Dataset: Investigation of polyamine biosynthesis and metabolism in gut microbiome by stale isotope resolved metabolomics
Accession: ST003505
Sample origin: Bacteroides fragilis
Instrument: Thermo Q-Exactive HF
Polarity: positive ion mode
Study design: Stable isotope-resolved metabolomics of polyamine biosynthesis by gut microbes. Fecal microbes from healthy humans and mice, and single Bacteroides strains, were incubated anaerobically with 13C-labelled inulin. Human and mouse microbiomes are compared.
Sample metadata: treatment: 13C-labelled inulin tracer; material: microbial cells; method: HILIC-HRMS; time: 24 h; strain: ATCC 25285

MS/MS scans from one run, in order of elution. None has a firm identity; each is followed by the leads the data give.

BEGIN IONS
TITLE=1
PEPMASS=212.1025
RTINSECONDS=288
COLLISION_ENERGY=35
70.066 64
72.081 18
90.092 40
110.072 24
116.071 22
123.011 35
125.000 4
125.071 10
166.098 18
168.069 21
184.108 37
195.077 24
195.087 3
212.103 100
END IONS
Mass differences fit NH3 to 195.077, CO to 184.108. Candidate ion formulas, none certain: C9H14N3O3+ (score 0.97, explains 73%). The first would be C9H13N3O3 as [M+H]+. Assuming C9H14N3O3+: assigned ions: 195.077 C9H11N2O3+, 184.108 C8H14N3O2+, 166.098 C8H12N3O+, 125.071 C6H9N2O+, 116.071 C5H10NO2+, 110.072 C5H8N3+, 72.081 C4H10N+, 70.066 C4H8N+. The spectrum may be mixed.

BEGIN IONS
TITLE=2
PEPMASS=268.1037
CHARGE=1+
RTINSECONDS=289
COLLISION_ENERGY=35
110.072 3
136.062 100 C5H6N5+
268.104 10 precursor
END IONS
[M+H]+ of C10H13N5O4; best candidate, uncertain: Adenosine, Nc1ncnc2c1ncn2C1OC(CO)C(O)C1O.
Possible structures for C10H13N5O4 [M+H]+ (probability): Adenosine, Nc1ncnc2c1ncn2C1OC(CO)C(O)C1O (70%) | none of these (30%)

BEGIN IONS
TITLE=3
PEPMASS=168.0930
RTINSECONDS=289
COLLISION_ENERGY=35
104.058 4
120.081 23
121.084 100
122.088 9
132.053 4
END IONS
Best ion formula, uncertain: C9H12NO2+. What was isolated is the M+2 isotope of that ion.

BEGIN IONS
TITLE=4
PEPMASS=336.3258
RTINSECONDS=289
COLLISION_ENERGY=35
67.055 45 C5H7+
69.071 78 C5H9+
70.066 36 C4H8N+
81.071 82 C6H9+
83.086 54 C6H11+
95.086 100 C7H11+
97.102 53 C7H13+
109.102 77 C8H13+
123.117 43 C9H15+
135.117 31 C10H15+
301.289 41 C22H37+ (loss of H2O + NH3)
304.869 40
319.299 94 C22H39O+ (loss of NH3)
336.325 40 precursor
END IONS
A weak lead: FA 22:2 amide, C22H41NO, [M+H]+.

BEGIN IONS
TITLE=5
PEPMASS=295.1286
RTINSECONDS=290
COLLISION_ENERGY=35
84.045 8 C4H6NO+
86.097 10 C5H12N+
88.040 8 C3H6NO2+
120.081 100 C8H10N+
130.050 5 C5H8NO3+
132.102 7 C6H14NO2+
148.060 5 C5H10NO4+
166.086 21 C9H12NO2+
212.128 8 C11H18NO3+ (loss of C3HNO2)
230.139 25
248.149 6
258.133 23
259.137 6
276.144 25
END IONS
[M+H]+ of C14H18N2O5; best candidate, uncertain: Glutamylphenylalanine, NC(CCC(=O)NC(Cc1ccccc1)C(=O)O)C(=O)O.
Possible structures for C14H18N2O5 [M+H]+ (probability): Glutamylphenylalanine, NC(CCC(=O)NC(Cc1ccccc1)C(=O)O)C(=O)O (58%) | none of these (42%)

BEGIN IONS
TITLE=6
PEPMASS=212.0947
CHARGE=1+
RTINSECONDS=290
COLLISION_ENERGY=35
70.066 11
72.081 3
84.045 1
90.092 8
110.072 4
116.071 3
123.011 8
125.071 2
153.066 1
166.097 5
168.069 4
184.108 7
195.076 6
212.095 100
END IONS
Low-mass fragments fit 110.072 C5H8N3+, 90.092 C4H12NO+, 72.081 C4H10N+, 70.066 C4H8N+.

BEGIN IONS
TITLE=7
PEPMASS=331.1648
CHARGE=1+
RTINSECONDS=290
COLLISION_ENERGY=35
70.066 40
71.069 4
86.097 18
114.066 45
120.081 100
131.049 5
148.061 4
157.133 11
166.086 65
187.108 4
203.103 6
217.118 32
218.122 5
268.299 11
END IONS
Possibly a dimer of the ion at 166.086. Low-mass fragments fit 120.081 C8H10N+, 114.066 C4H8N3O+, 86.097 C5H12N+, 70.066 C4H8N+.

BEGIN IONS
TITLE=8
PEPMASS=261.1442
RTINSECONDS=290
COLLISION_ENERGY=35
70.066 6 C4H8N+
84.045 14 C4H6NO+
86.097 100 C5H12N+
102.055 4
130.050 7 C5H8NO3+
132.102 19 C6H14NO2+
145.076 5 C9H9N2+
148.060 18 C5H10NO4+
170.060 17
188.071 23
197.128 14 C10H17N2O2+ (loss of CH2O2 + H2O)
198.112 4 C10H16NO3+ (loss of CH5NO2)
243.134 7 C11H19N2O4+ (loss of H2O)
261.145 7 precursor
END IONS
[M+H]+ of C11H20N2O5; probably Leu-Glu, CC(C)CC(N)C(=O)NC(CCC(=O)O)C(=O)O or a near isomer.
Possible structures for C11H20N2O5 [M+H]+ (probability): Leu-Glu, CC(C)CC(N)C(=O)NC(CCC(=O)O)C(=O)O (81%) | none of these (19%)

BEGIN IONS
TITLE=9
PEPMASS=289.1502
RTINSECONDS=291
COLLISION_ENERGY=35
70.066 15 C4H8N+
72.081 9 C4H10N+
112.076 15 C6H10NO+
114.066 62 C4H8N3O+
129.103 13 C6H13N2O+
130.086 26 C6H12NO2+
132.066 8 C5H10NO3+
133.061 9 C4H9N2O3+
158.081 15 C7H12NO3+
169.097 12 C8H13N2O2+
170.096 9
172.071 9
176.092 100 C7H14NO4+
226.119 12 C10H16N3O3+ (loss of CH5NO2)
END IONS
Likely formula C11H20N4O5 ([M+H]+, ion C11H21N4O5+).

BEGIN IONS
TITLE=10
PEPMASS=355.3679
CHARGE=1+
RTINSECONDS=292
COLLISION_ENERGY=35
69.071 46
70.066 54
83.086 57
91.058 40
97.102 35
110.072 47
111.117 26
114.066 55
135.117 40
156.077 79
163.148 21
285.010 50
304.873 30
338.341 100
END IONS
Best ion formula, uncertain: C22H47N2O+.

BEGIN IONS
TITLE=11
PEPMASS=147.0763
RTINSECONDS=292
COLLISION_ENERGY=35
58.066 41 C3H8N+ (loss of C2H3NO3)
67.976 42
84.045 47 C4H6NO+ (loss of CH5NO2)
90.055 100 C3H8NO2+ (loss of C2H3NO)
100.022 53
100.112 46
102.055 60 C4H8NO2+ (loss of CH3NO)
102.092 33
END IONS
Likely formula C5H10N2O3 ([M+H]+, ion C5H11N2O3+). Class: Carboxylic acids and derivatives.
Possible structures for C5H10N2O3 [M+H]+ (probability): Glycyl-Alanine, CC(NC(=O)CN)C(=O)O (16%) | glycylsarcosine, CN(CC(=O)O)C(=O)CN (6%) | none of these (78%)

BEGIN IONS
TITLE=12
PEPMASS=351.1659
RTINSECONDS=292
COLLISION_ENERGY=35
84.082 3
86.097 5 C5H12N+
87.912 3
110.071 3
114.066 13 C4H8N3O+
120.081 100 C8H10N+
121.084 3
131.049 6 C9H7O+
136.062 5
143.119 3
166.086 72 C9H12NO2+
169.061 15 C7H9N2O3+
186.088 3
267.134 10 C13H19N2O4+ (loss of C3H4N2O)
END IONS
Likely formula C16H22N4O5 ([M+H]+, ion C16H23N4O5+).

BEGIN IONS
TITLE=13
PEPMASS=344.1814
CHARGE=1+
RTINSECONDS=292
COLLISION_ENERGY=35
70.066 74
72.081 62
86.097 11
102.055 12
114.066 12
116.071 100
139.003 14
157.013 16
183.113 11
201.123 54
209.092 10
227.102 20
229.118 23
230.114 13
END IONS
Low-mass fragments fit 116.071 C5H10NO2+, 114.066 C4H8N3O+, 102.055 C4H8NO2+, 86.097 C5H12N+, 72.081 C4H10N+, 70.066 C4H8N+.

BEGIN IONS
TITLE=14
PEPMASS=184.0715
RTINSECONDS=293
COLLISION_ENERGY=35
57.034 6 C3H5O+
70.066 3
75.045 14 C3H7O2+
93.055 5
95.061 5 C5H7N2+ (loss of C2H3NO3)
110.072 100 C5H8N3+ histidine immonium
138.055 7
156.077 77 C6H10N3O2+ (loss of CO)
157.080 3
166.050 5
166.061 3
167.091 11
184.072 19 precursor
END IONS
Likely 2-formamido-3-(1H-imidazol-5-yl)propanoic acid, O=CNC(Cc1cnc[nH]1)C(=O)O (C7H9N3O3, [M+H]+). Class: Carboxylic acids and derivatives.
Possible structures for C7H9N3O3 [M+H]+ (probability): 2-formamido-3-(1H-imidazol-5-yl)propanoic acid, O=CNC(Cc1cnc[nH]1)C(=O)O (72%) | none of these (28%)

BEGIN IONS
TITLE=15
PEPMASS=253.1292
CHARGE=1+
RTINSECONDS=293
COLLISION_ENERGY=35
70.066 26 C4H8N+
110.072 100 C5H8N3+
116.071 7 C5H10NO2+
120.081 7 C8H10N+
136.062 13
137.046 29 C5H5N4O+
156.077 89 C6H10N3O2+ (loss of C5H7NO)
166.061 9 C7H8N3O2+ (loss of C4H9NO)
190.061 6 C9H8N3O2+ (loss of C2H9NO)
202.980 20
207.087 10 C9H11N4O2+ (loss of C2H6O)
225.097 6
235.119 65 C11H15N4O2+ (loss of H2O)
253.130 13 precursor
END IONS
[M+H]+ of C11H16N4O3; a weak lead is Histidylproline, NC(Cc1c[nH]cn1)C(=O)N1CCCC1C(=O)O or something close to it.
Possible structures for C11H16N4O3 [M+H]+ (probability): Histidylproline, NC(Cc1c[nH]cn1)C(=O)N1CCCC1C(=O)O (46%) | Pro-His, O=C(O)C(Cc1cnc[nH]1)NC(=O)C1CCCN1 (3%) | none of these (51%)

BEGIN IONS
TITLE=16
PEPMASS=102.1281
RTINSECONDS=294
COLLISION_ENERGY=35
53.039 1
58.066 5 C3H8N+ (loss of C3H8)
68.003 1
72.081 2 C4H10N+ (loss of C2H6)
74.007 1
74.097 14 C4H12N+ (loss of C2H4)
77.039 1
84.045 1
84.081 1
95.050 4
102.128 100 precursor
END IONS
Likely formula C6H15N ([M+H]+, ion C6H16N+).
Possible structures for C6H15N [M+H]+ (probability): Triethylamine, CCN(CC)CC (44%) | none of these (56%)

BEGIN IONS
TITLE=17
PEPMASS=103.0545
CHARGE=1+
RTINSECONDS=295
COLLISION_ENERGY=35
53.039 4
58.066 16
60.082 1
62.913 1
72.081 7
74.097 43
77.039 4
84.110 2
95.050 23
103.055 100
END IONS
Best ion formula, uncertain: C8H7+. This spectrum alone may not be enough to confirm it.

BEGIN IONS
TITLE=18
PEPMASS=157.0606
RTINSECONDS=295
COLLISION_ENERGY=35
70.066 3
83.061 5 C4H7N2+ (piece *Cc1c[nH]cn1)
88.040 15 C3H6NO2+ (loss of C3H3NO)
110.072 49
111.056 100 C5H7N2O+ (loss of CH2O2)
112.076 8
113.108 11
114.066 6
115.087 5
139.050 4
157.061 49 precursor
END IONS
Likely O=C(O)C(O)Cc1c[nH]cn1 (C6H8N2O3, [M+H]+).
Possible structures for C6H8N2O3 [M+H]+ (probability): O=C(O)C(O)Cc1c[nH]cn1 (74%) | none of these (26%)

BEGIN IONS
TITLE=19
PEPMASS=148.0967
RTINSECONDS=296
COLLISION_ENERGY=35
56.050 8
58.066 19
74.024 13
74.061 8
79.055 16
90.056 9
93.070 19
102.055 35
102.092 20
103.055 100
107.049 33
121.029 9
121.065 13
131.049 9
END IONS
Composition C6H14NO3+; not identified further. Much of the strong signal is not assigned to this ion.

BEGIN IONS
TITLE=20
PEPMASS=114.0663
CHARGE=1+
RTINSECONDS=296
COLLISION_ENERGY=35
64.914 1
64.929 1
65.031 1
72.045 1 C3H6NO+ (loss of CH2N2)
86.072 5 C3H8N3+ (loss of CO)
114.066 100 precursor
END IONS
Likely formula C4H7N3O ([M+H]+, ion C4H8N3O+).
Possible structures for C4H7N3O [M+H]+ (probability): Creatinine, Cn1cc(O)nc1N (20%) | none of these (80%)

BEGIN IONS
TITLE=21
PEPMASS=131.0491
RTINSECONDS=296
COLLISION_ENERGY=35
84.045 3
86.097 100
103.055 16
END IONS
Mass differences fit CO to 103.055. Low-mass fragments fit 103.055 C8H7+.

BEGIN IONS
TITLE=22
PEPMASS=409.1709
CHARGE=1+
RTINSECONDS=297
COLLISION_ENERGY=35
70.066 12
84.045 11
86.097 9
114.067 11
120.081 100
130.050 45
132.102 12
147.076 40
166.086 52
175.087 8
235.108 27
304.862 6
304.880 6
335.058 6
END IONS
Low-mass fragments fit 147.076 C5H11N2O3+, 132.102 C6H14NO2+, 130.050 C5H8NO3+, 120.081 C8H10N+, 114.067 C4H8N3O+, 86.097 C5H12N+, 84.045 C4H6NO+, 70.066 C4H8N+.

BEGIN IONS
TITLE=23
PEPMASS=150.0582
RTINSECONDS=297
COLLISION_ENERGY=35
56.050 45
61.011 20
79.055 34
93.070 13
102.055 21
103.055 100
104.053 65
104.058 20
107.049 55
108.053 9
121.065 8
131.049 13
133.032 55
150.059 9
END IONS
Likely Methionine, CSCCC(N)C(=O)O (C5H11NO2S, [M+H]+). Much of the strong signal is not assigned to this ion.

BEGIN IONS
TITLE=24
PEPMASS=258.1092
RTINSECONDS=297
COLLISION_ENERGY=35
70.066 7 C4H8N+
84.045 39 C4H6NO+
86.097 8 C5H12N+
104.107 100 C5H14NO+
110.072 12
125.000 15 C2H6O4P+
129.066 8
130.050 21 C5H8NO3+
184.073 15 C5H15NO4P+ (loss of C3H6O2)
195.077 4
215.139 4
223.071 5
241.082 10
258.110 20 precursor
END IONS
Best ion formula, uncertain: C8H21NO6P+.

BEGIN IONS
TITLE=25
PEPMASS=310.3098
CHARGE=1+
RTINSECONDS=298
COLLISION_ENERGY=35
57.071 31 C4H9+
69.071 46 C5H9+
70.066 99 C4H8N+
83.086 46 C6H11+
95.086 32 C7H11+
97.102 42 C7H13+
120.081 43
135.117 30 C10H15+
195.088 32
213.123 100
264.123 30
275.273 33 C20H35+ (loss of H2O + NH3)
304.869 33
310.310 43 precursor
END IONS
Best ion formula, uncertain: C20H40NO+.

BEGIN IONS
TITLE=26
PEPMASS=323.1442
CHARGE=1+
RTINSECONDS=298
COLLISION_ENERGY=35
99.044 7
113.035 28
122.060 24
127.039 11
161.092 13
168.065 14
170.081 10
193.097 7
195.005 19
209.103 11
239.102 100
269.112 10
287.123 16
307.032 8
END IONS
Mass differences fit 2 H2O to 287.123, C6H10O5 to 161.092. Low-mass fragments fit 127.039 C6H7O3+, 122.060 C7H8NO+, 113.035 C4H5N2O2+, 99.044 C5H7O2+.

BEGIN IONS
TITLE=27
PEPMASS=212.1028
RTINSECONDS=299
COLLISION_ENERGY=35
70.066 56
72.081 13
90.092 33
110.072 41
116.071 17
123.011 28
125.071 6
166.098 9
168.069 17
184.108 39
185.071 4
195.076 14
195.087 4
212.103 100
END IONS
Mass differences fit CO to 184.108. Candidate ion formulas, none certain: C9H14N3O3+ (score 0.96, explains 76%). The first would be C9H13N3O3 as [M+H]+. Assuming C9H14N3O3+: assigned ions: 195.076 C9H11N2O3+, 184.108 C8H14N3O2+, 166.098 C8H12N3O+, 125.071 C6H9N2O+, 116.071 C5H10NO2+, 110.072 C5H8N3+, 72.081 C4H10N+, 70.066 C4H8N+. The spectrum may be mixed.

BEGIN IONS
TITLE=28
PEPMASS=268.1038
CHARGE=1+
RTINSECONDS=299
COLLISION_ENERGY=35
110.072 3
120.081 4
130.065 5
136.062 100 C5H6N5+ protonated adenine
137.046 5 C5H5N4O+
222.127 5
268.104 9 precursor
END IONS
Likely Adenosine, Nc1ncnc2c1ncn2C1OC(CO)C(O)C1O (C10H13N5O4, [M+H]+).
Possible structures for C10H13N5O4 [M+H]+ (probability): Adenosine, Nc1ncnc2c1ncn2C1OC(CO)C(O)C1O (81%) | none of these (19%)

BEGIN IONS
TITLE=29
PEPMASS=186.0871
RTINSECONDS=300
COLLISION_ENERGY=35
70.066 100 C4H8N+
99.056 24 C4H7N2O+ (loss of C3H5NO2)
114.066 5 C4H8N3O+ (loss of C3H4O2)
116.071 13 C5H10NO2+ (loss of C2H2N2O)
127.050 17 C5H7N2O2+ (loss of C2H5NO)
169.061 60 C7H9N2O3+ (loss of NH3)
END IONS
Likely formula C7H11N3O3 ([M+H]+, ion C7H12N3O3+).
